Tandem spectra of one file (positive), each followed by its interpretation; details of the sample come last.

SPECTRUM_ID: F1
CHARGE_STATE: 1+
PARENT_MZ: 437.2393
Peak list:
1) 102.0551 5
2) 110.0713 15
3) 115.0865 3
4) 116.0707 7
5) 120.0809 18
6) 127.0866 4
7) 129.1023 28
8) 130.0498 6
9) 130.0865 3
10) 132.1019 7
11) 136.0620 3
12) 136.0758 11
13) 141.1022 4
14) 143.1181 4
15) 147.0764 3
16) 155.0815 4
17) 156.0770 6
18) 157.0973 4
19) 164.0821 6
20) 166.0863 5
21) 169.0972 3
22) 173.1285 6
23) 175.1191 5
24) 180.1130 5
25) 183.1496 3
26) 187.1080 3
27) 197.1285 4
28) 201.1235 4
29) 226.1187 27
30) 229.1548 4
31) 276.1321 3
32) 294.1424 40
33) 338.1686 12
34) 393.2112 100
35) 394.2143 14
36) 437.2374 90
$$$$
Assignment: Ion C19H34N4NaO6+, likely [M+Na]+ of C19H34N4O6; structure open. Confidence 0.83. tR 110 s.
Assigned peaks: 102.0551 C4H8NO2+; 110.0713 C5H8N3+; 116.0707 C5H10NO2+; 127.0866 C6H11N2O+; 130.0498 C5H8NO3+; 132.1019 C6H14NO2+; 136.0758 C8H10NO+; 143.1181 C7H15N2O+; 155.0815 C7H11N2O2+; 156.0770 C6H10N3O2+; 157.0973 C7H13N2O2+; 164.0821 C8H10N3O+; 166.0863 C9H12NO2+; 173.1285 C8H17N2O2+; 175.1191 C6H15N4O2+; 180.1130 C9H14N3O+; 201.1235 C9H17N2O3+; 226.1187 C10H16N3O3+; 294.1424 C12H21N3NaO4+ (loss of C7H13NO2); 338.1686 C14H25N3NaO5+ (loss of C5H9NO); 393.2112 C17H30N4NaO5+ (loss of C2H4O); 437.2374 precursor

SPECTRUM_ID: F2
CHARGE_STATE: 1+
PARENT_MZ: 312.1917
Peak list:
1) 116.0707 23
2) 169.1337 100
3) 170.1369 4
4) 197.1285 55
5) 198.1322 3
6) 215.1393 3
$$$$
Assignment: Tentatively Pro-Val-Pro, CC(C)C(NC(=O)C1CCCN1)C(=O)N1CCCC1C(=O)O or a related isomer (C15H25N3O4, [M+H]+). Likely class: Carboxylic acids and derivatives. Confidence 0.52. tR 111 s.
Assigned peaks: 116.0707 C5H10NO2+ (loss of C10H16N2O2); 169.1337 C9H17N2O+ (loss of C6H9NO3); 197.1285 C10H17N2O2+ (loss of C5H9NO2)
Ranked candidates for C15H25N3O4 [M+H]+: 0.30 Pro-Val-Pro, CC(C)C(NC(=O)C1CCCN1)C(=O)N1CCCC1C(=O)O; 0.11 Val-pro-pro, CC(C)C(N)C(=O)N1CCCC1C(=O)N1CCCC1C(=O)O; 0.59 other

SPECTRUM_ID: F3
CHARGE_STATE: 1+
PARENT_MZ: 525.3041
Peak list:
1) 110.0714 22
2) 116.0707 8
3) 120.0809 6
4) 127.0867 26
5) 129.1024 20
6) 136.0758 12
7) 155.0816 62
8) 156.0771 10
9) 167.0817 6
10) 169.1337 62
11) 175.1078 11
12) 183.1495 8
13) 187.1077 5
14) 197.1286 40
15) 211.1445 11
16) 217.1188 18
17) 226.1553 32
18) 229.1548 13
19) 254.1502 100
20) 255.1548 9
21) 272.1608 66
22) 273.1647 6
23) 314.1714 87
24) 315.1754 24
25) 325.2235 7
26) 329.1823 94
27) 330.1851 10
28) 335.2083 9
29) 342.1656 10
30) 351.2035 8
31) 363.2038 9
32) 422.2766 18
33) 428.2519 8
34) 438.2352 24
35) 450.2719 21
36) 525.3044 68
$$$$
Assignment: Ion C24H41N6O7+, likely [M+H]+ of C24H40N6O7; structure open. Likely class: Polypeptides. This scan alone may not settle the call. Confidence 0.84. tR 111 s.
Assigned peaks: 110.0714 C5H8N3+; 116.0707 C5H10NO2+; 127.0867 C6H11N2O+; 136.0758 C8H10NO+; 155.0816 C7H11N2O2+; 156.0771 C6H10N3O2+; 167.0817 C8H11N2O2+; 169.1337 C9H17N2O+; 175.1078 C7H15N2O3+; 183.1495 C10H19N2O+; 187.1077 C8H15N2O3+; 197.1286 C10H17N2O2+; 211.1445 C11H19N2O2+; 217.1188 C9H17N2O4+; 226.1553 C11H20N3O2+; 229.1548 C11H21N2O3+; 254.1502 C12H20N3O3+; 272.1608 C12H22N3O4+; 314.1714 C14H24N3O5+; 329.1823 C14H25N4O5+ (loss of C10H16N2O2); 335.2083 C17H27N4O3+ (loss of C7H14N2O4); 342.1656 C15H24N3O6+ (loss of C9H17N3O); 351.2035 C17H27N4O4+ (loss of C7H14N2O3); 363.2038 C18H27N4O4+ (loss of C6H14N2O3); 422.2766 C21H36N5O4+ (loss of C3H5NO3); 438.2352 C20H32N5O6+ (loss of C4H9NO); 450.2719 C22H36N5O5+ (loss of C2H5NO2); 525.3044 precursor
Ranked candidates for C24H40N6O7 [M+H]+: 0.17 CC(C)C(NC(=O)C1CCCN1)C(=O)NCC(=O)N1CCCC1C(=O)NC(C(=O)NCC(=O)O)C(C)C (in silico); 0.83 other

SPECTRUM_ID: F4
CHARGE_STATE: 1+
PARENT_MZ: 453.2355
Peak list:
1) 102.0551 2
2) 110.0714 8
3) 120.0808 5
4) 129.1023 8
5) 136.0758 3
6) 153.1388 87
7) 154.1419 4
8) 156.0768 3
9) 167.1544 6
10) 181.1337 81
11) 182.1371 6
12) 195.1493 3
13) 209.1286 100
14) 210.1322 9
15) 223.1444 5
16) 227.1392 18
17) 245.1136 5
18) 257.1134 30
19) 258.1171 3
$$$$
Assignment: Ion C21H33N4O7+, likely [M+H]+ of C21H32N4O7; structure open. Confidence 0.86. tR 112 s.
Assigned peaks: 110.0714 C5H8N3+; 153.1388 C9H17N2+; 167.1544 C10H19N2+; 181.1337 C10H17N2O+; 209.1286 C11H17N2O2+; 223.1444 C12H19N2O2+; 227.1392 C11H19N2O3+; 245.1136 C10H17N2O5+; 257.1134 C11H17N2O5+ (loss of C10H16N2O2)

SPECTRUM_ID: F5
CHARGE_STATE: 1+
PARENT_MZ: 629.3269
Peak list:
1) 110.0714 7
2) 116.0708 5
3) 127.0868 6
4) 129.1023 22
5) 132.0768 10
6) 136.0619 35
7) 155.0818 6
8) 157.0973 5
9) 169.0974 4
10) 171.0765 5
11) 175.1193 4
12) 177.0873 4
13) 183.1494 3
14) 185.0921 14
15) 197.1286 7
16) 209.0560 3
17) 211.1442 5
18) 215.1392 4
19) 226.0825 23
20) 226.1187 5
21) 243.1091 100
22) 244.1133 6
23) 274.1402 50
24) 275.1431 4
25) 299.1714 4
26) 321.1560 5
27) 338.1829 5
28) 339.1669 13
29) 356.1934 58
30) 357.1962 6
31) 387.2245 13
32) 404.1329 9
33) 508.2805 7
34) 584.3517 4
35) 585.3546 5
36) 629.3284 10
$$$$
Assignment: Small ions: 171.0765 C7H11N2O3+, 155.0818 C7H11N2O2+, 136.0619 C5H6N5+, 127.0868 C6H11N2O+, 116.0708 C5H10NO2+, 110.0714 C5H8N3+. No confident formula. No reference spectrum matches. tR 112 s.

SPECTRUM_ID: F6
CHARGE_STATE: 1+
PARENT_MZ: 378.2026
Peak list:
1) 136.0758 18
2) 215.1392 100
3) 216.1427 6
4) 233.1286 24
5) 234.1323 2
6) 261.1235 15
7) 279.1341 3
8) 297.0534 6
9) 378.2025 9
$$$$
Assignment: Likely Tyr-Pro-Val, CC(C)C(NC(=O)C1CCCN1C(=O)C(N)Cc1ccc(O)cc1)C(=O)O or a close isomer (C19H27N3O5, [M+H]+). Likely class: Carboxylic acids and derivatives. Confidence 0.74. tR 113 s.
Assigned peaks: 136.0758 C8H10NO+; 215.1392 C10H19N2O3+ (loss of C9H9NO2); 233.1286 C13H17N2O2+ (loss of C6H11NO3); 261.1235 C14H17N2O3+ (loss of C5H11NO2); 378.2025 precursor
Ranked candidates for C19H27N3O5 [M+H]+: 0.74 Tyr-Pro-Val, CC(C)C(NC(=O)C1CCCN1C(=O)C(N)Cc1ccc(O)cc1)C(=O)O; 0.26 other

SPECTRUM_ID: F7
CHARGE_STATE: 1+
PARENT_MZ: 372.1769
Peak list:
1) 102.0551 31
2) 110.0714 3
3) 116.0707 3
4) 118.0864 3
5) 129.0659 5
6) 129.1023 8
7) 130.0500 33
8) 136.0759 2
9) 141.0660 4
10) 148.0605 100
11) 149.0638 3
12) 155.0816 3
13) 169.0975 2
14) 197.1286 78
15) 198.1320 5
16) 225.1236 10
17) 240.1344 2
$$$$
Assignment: Ion C16H26N3O7+, likely [M+H]+ of C16H25N3O7; structure open. Likely class: Polypeptides. Confidence 0.90. tR 113 s.
Assigned peaks: 102.0551 C4H8NO2+; 129.0659 C5H9N2O2+; 130.0500 C5H8NO3+; 141.0660 C6H9N2O2+; 148.0605 C5H10NO4+; 197.1286 C10H17N2O2+ (loss of C6H9NO5); 225.1236 C11H17N2O3+ (loss of C5H9NO4)
Ranked candidates for C16H25N3O7 [M+H]+: 0.11 CC(C)CC(NC(=O)C1CCC(=O)N1)C(=O)NC(CCC(=O)O)C(=O)O (in silico); 0.03 CCC(C)C(NC(=O)C1CCC(=O)N1)C(=O)NC(CCC(=O)O)C(=O)O (in silico); 0.86 other

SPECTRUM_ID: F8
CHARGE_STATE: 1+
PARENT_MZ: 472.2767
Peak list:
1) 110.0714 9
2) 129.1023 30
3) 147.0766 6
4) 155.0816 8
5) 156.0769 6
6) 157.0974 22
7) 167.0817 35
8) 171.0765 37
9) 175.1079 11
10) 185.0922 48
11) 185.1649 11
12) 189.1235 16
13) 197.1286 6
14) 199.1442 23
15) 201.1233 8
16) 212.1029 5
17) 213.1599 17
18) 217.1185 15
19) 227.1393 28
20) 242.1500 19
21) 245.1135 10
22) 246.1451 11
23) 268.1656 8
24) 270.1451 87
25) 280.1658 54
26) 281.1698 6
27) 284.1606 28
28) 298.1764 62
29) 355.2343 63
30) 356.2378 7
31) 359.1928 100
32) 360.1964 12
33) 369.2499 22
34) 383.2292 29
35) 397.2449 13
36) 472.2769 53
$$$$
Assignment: Ion C21H38N5O7+, likely [M+H]+ of C21H37N5O7; structure open. Confidence 0.90. tR 115 s.
Assigned peaks: 110.0714 C5H8N3+; 147.0766 C5H11N2O3+; 155.0816 C7H11N2O2+; 156.0769 C6H10N3O2+; 157.0974 C7H13N2O2+; 167.0817 C8H11N2O2+; 171.0765 C7H11N2O3+; 175.1079 C7H15N2O3+; 185.0922 C8H13N2O3+; 185.1649 C10H21N2O+; 189.1235 C8H17N2O3+; 197.1286 C10H17N2O2+; 199.1442 C10H19N2O2+; 201.1233 C9H17N2O3+; 212.1029 C9H14N3O3+; 213.1599 C11H21N2O2+; 217.1185 C9H17N2O4+; 227.1393 C11H19N2O3+; 242.1500 C11H20N3O3+; 245.1135 C10H17N2O5+; 246.1451 C10H20N3O4+; 268.1656 C13H22N3O3+; 270.1451 C12H20N3O4+; 280.1658 C14H22N3O3+ (loss of C7H16N2O4); 284.1606 C13H22N3O4+ (loss of C8H16N2O3); 298.1764 C14H24N3O4+ (loss of C7H14N2O3); 355.2343 C17H31N4O4+ (loss of C4H7NO3); 359.1928 C15H27N4O6+ (loss of C6H11NO); 369.2499 C18H33N4O4+ (loss of C3H5NO3); 383.2292 C18H31N4O5+ (loss of C3H7NO2); 397.2449 C19H33N4O5+ (loss of C2H5NO2); 472.2769 precursor

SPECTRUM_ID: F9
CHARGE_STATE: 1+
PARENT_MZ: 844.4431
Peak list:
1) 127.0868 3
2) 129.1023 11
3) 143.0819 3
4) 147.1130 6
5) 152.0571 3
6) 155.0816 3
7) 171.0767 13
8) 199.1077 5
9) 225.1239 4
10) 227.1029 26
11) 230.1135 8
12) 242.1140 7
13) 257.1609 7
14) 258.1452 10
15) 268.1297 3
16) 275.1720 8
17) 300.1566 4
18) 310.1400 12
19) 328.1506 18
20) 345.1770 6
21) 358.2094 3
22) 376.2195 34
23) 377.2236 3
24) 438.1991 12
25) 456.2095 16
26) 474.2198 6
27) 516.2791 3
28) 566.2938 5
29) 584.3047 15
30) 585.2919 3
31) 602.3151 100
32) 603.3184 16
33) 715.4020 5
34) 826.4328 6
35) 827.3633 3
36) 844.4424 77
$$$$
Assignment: Best ion formula, uncertain: C36H62N9O14+. Confidence 0.68. tR 115 s.
Assigned peaks: 147.1130 C6H15N2O2+; 171.0767 C7H11N2O3+; 199.1077 C9H15N2O3+; 227.1029 C10H15N2O4+; 230.1135 C9H16N3O4+; 242.1140 C10H16N3O4+; 257.1609 C11H21N4O3+; 258.1452 C11H20N3O4+; 310.1400 C14H20N3O5+; 328.1506 C14H22N3O6+; 826.4328 C36H60N9O13+ (loss of H2O); 844.4424 precursor

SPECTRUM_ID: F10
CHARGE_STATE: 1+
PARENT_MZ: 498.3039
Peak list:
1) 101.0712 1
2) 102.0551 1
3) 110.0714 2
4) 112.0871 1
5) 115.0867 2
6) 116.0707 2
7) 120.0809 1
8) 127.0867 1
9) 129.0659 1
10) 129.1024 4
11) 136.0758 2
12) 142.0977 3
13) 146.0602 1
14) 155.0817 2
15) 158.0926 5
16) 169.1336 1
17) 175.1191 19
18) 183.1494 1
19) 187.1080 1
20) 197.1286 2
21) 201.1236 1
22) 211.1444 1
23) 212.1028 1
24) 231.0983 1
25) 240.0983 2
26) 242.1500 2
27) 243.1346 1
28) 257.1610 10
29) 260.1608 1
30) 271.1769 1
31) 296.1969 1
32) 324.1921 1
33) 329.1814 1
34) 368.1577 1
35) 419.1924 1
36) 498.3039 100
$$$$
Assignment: Best ion formula, uncertain: C22H40N7O6+. This ion alone may not settle the call. Confidence 0.53. tR 116 s.
Assigned peaks: 101.0712 C4H9N2O+; 102.0551 C4H8NO2+; 110.0714 C5H8N3+; 112.0871 C5H10N3+; 115.0867 C5H11N2O+; 116.0707 C5H10NO2+; 127.0867 C6H11N2O+; 129.0659 C5H9N2O2+; 136.0758 C8H10NO+; 142.0977 C6H12N3O+; 146.0602 C9H8NO+; 155.0817 C7H11N2O2+; 158.0926 C6H12N3O2+; 169.1336 C9H17N2O+; 175.1191 C6H15N4O2+; 183.1494 C10H19N2O+; 187.1080 C8H15N2O3+; 197.1286 C10H17N2O2+; 201.1236 C9H17N2O3+; 212.1028 C9H14N3O3+; 240.0983 C10H14N3O4+; 242.1500 C11H20N3O3+; 257.1610 C11H21N4O3+; 260.1608 C11H22N3O4+; 296.1969 C15H26N3O3+; 324.1921 C16H26N3O4+ (loss of C6H14N4O2); 329.1814 C14H25N4O5+ (loss of C8H15N3O); 368.1577 C15H22N5O6+ (loss of C7H18N2); 498.3039 precursor

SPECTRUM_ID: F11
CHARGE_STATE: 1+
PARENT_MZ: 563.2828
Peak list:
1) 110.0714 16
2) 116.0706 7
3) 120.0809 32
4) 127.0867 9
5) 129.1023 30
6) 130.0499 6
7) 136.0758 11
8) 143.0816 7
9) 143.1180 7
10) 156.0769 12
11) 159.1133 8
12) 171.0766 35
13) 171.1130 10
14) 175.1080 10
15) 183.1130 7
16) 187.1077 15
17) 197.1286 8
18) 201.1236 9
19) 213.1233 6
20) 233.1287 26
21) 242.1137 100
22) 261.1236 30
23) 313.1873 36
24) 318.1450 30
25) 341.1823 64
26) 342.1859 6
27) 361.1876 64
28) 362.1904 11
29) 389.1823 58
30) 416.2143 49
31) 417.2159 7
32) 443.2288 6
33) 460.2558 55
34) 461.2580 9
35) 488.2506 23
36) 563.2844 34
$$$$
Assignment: Ion C26H39N6O8+, likely [M+H]+ of C26H38N6O8; structure open. Likely class: Carboxylic acids and derivatives. Confidence 0.87. tR 118 s.
Assigned peaks: 110.0714 C5H8N3+; 116.0706 C5H10NO2+; 127.0867 C6H11N2O+; 130.0499 C5H8NO3+; 136.0758 C8H10NO+; 143.0816 C6H11N2O2+; 143.1180 C7H15N2O+; 156.0769 C6H10N3O2+; 159.1133 C7H15N2O2+; 171.0766 C7H11N2O3+; 171.1130 C8H15N2O2+; 175.1080 C7H15N2O3+; 183.1130 C9H15N2O2+; 187.1077 C8H15N2O3+; 197.1286 C10H17N2O2+; 201.1236 C9H17N2O3+; 213.1233 C10H17N2O3+; 233.1287 C13H17N2O2+; 242.1137 C10H16N3O4+; 261.1236 C14H17N2O3+; 318.1450 C16H20N3O4+; 341.1823 C15H25N4O5+; 361.1876 C18H25N4O4+; 389.1823 C19H25N4O5+ (loss of C7H14N2O3); 416.2143 C17H30N5O7+ (loss of C9H9NO); 443.2288 C23H31N4O5+ (loss of C3H8N2O3); 460.2558 C23H34N5O5+ (loss of C3H5NO3); 488.2506 C24H34N5O6+ (loss of C2H5NO2); 563.2844 precursor
Ranked candidates for C26H38N6O8 [M+H]+: 0.18 CC(NC(=O)CNC(=O)C1CC(O)CN1C(=O)C(N)Cc1ccccc1)C(=O)NC(C(=O)NCC(=O)O)C(C)C (in silico); 0.82 other

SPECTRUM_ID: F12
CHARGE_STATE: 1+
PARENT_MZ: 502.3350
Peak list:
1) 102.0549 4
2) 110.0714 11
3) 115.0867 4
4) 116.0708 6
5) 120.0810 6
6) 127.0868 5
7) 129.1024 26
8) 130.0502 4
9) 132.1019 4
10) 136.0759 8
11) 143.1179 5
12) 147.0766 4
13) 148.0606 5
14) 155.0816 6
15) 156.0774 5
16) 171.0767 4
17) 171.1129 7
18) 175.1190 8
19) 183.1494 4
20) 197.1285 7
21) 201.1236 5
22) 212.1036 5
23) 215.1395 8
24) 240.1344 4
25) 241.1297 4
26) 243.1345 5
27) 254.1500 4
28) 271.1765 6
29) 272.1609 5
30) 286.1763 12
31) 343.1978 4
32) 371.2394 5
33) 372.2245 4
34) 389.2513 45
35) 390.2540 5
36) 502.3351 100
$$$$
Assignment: Best ion formula, uncertain: C22H44N7O6+. This scan alone may not settle the call. Confidence 0.78. tR 119 s.
Assigned peaks: 102.0549 C4H8NO2+; 110.0714 C5H8N3+; 115.0867 C5H11N2O+; 116.0708 C5H10NO2+; 127.0868 C6H11N2O+; 130.0502 C5H8NO3+; 132.1019 C6H14NO2+; 136.0759 C8H10NO+; 143.1179 C7H15N2O+; 147.0766 C5H11N2O3+; 148.0606 C5H10NO4+; 155.0816 C7H11N2O2+; 156.0774 C6H10N3O2+; 171.0767 C7H11N2O3+; 171.1129 C8H15N2O2+; 175.1190 C6H15N4O2+; 183.1494 C10H19N2O+; 197.1285 C10H17N2O2+; 201.1236 C9H17N2O3+; 212.1036 C9H14N3O3+; 215.1395 C10H19N2O3+; 240.1344 C11H18N3O3+; 241.1297 C10H17N4O3+; 243.1345 C11H19N2O4+; 254.1500 C12H20N3O3+; 271.1765 C12H23N4O3+; 272.1609 C12H22N3O4+; 286.1763 C13H24N3O4+; 343.1978 C15H27N4O5+ (loss of C7H17N3O); 371.2394 C16H31N6O4+ (loss of C6H13NO2); 372.2245 C16H30N5O5+ (loss of C6H14N2O); 389.2513 C16H33N6O5+ (loss of C6H11NO); 502.3351 precursor

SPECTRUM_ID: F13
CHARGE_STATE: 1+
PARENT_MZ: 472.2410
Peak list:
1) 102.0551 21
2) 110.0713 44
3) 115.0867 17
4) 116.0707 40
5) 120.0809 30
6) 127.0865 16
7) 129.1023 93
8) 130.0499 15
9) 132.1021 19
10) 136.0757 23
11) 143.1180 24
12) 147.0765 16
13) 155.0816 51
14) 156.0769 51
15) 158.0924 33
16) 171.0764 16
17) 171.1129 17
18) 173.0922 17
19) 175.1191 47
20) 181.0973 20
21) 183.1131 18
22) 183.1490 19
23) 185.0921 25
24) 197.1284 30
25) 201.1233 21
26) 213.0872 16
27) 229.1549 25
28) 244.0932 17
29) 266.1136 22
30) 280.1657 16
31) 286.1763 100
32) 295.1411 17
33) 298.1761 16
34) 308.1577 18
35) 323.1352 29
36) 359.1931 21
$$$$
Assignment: Best ion formula, uncertain: C20H34N5O8+. This scan alone may not settle the call. Confidence 0.70. tR 119 s.
Assigned peaks: 102.0551 C4H8NO2+; 110.0713 C5H8N3+; 115.0867 C5H11N2O+; 116.0707 C5H10NO2+; 127.0865 C6H11N2O+; 130.0499 C5H8NO3+; 132.1021 C6H14NO2+; 136.0757 C8H10NO+; 143.1180 C7H15N2O+; 147.0765 C5H11N2O3+; 155.0816 C7H11N2O2+; 156.0769 C6H10N3O2+; 158.0924 C6H12N3O2+; 171.0764 C7H11N2O3+; 171.1129 C8H15N2O2+; 173.0922 C7H13N2O3+; 175.1191 C6H15N4O2+; 181.0973 C9H13N2O2+; 183.1131 C9H15N2O2+; 183.1490 C10H19N2O+; 185.0921 C8H13N2O3+; 197.1284 C10H17N2O2+; 201.1233 C9H17N2O3+; 213.0872 C9H13N2O4+; 229.1549 C11H21N2O3+; 244.0932 C9H14N3O5+; 266.1136 C12H16N3O4+; 280.1657 C14H22N3O3+ (loss of C6H12N2O5); 286.1763 C13H24N3O4+ (loss of C7H10N2O4); 295.1411 C13H19N4O4+ (loss of C7H15NO4); 298.1761 C14H24N3O4+ (loss of C6H10N2O4); 323.1352 C14H19N4O5+ (loss of C6H15NO3); 359.1931 C15H27N4O6+ (loss of C5H7NO2)

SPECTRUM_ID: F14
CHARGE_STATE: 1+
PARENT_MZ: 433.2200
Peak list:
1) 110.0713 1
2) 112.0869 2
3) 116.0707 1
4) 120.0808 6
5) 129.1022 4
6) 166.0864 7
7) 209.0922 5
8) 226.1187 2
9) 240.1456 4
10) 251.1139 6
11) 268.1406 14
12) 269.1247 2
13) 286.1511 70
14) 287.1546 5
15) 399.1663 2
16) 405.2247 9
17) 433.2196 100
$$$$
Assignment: Ion C20H29N6O5+, likely [M+H]+ of C20H28N6O5; structure open. Likely class: Polypeptides. Confidence 0.87. tR 119 s.
Assigned peaks: 166.0864 C9H12NO2+; 209.0922 C10H13N2O3+; 240.1456 C10H18N5O2+ (loss of C10H11NO3); 251.1139 C11H15N4O3+ (loss of C9H14N2O2); 268.1406 C11H18N5O3+ (loss of C9H11NO2); 286.1511 C11H20N5O4+ (loss of C9H9NO); 405.2247 C19H29N6O4+ (loss of CO); 433.2196 precursor

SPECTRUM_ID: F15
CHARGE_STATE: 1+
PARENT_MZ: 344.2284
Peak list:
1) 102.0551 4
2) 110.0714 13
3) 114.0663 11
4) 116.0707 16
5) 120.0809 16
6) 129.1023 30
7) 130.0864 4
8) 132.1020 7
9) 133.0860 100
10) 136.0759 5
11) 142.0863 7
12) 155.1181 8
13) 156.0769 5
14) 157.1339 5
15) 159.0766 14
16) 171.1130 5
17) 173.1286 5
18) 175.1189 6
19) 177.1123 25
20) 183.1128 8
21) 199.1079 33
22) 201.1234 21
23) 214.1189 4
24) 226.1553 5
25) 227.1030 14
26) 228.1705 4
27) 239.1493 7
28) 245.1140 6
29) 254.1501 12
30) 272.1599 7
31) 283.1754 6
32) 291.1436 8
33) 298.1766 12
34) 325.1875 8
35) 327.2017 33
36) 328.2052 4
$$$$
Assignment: Best ion formula, uncertain: C14H34NO8+. This ion alone may not settle the call. Confidence 0.77. tR 120 s.
Assigned peaks: 133.0860 C6H13O3+; 177.1123 C8H17O4+ (loss of C6H17NO4); 239.1493 C10H23O6+ (loss of C4H11NO2); 283.1754 C12H27O7+ (loss of C2H7NO); 327.2017 C14H31O8+ (loss of NH3)

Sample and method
Source: Pseudomonas sp. OV508
Instrument: Q Exactive
Run details: extract: methanol-water (1:1); medium: R2A; method: C18 reverse phase, positive mode, Q Exactive; strain: Pseudomonas sp. OV508; material: culture supernatant
Data set: Populus trees 153 microbial isolates
Keywords: Populus tree, Plant-microbiome
